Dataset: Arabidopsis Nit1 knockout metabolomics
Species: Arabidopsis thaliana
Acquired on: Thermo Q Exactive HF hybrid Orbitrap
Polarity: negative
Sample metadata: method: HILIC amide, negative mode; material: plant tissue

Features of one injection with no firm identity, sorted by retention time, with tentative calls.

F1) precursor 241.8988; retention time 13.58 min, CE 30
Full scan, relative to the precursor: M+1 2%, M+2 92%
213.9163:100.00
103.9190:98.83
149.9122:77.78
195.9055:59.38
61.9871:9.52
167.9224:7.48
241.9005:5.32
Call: Reads as inorganic or metal-containing ion. Confidence 0.80.

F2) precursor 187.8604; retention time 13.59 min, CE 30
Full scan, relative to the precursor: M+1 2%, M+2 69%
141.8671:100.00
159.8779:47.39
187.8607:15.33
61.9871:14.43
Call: Reads as inorganic or metal-containing ion. Confidence 0.80.

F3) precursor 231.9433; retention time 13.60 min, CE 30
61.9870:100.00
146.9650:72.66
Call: Probably not a sample metabolite as such: salt cluster ion, N3O9Na2-. Confidence 0.97.
